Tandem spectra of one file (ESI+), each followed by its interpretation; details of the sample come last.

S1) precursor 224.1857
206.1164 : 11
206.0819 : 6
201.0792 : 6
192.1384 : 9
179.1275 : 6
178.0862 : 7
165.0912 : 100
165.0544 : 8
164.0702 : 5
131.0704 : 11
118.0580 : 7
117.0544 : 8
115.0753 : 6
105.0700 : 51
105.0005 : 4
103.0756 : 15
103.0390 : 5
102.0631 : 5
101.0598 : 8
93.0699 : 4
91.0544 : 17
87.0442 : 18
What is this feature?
Ion C10H26NO4+, likely [M+NH4]+ of C10H22O4; structure open. RT 2.7 min.

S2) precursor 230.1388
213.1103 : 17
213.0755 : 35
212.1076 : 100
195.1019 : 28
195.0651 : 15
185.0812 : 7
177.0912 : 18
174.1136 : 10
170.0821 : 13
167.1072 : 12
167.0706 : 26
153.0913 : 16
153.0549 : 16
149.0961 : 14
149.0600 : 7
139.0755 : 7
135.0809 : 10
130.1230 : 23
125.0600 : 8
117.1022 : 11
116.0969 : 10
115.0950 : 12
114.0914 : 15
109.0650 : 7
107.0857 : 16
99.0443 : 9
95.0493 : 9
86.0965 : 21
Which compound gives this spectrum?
Composition C11H20NO4+; not identified further. Confidence 0.97. RT 2.8 min.
Fragment ions: 95.0493 = C6H7O+; 99.0443 = C5H7O2+; 107.0857 = C8H11+; 109.0650 = C7H9O+; 125.0600 = C7H9O2+; 135.0809 = C9H11O+; 139.0755 = C8H11O2+; 149.0600 = C9H9O2+; 149.0961 = C10H13O+; 153.0549 = C8H9O3+; 153.0913 = C9H13O2+; 167.0706 = C9H11O3+; 167.1072 = C10H15O2+; 170.0821 = C8H12NO3+; 174.1136 = C8H16NO3+; 177.0912 = C11H13O2+; 185.0812 = C9H13O4+; 195.1019 = C11H15O3+

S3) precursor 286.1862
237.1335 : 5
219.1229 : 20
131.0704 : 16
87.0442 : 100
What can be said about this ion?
Ion C11H28NO7+, likely [M+NH4]+ of C11H24O7; structure open. Confidence 0.71. RT 2.7 min.
Fragment ions: 87.0442 = C4H7O2+; 131.0704 = C6H11O3+; 219.1229 = C10H19O5+; 237.1335 = C10H21O6+
Ranked candidates for C11H24O7 [M+NH4]+: 0.15 COC(O)COCCOCCOCCOCCO; 0.85 other

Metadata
Source given for the study: environmental samples
MS platform: Q Exactive
Study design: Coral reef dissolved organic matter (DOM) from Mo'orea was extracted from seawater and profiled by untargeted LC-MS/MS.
Method: Q Exactive LC-MS/MS, PPL extract
Setting: coral reef, Mo'orea
Material: seawater DOM (PPL extract)
Dataset: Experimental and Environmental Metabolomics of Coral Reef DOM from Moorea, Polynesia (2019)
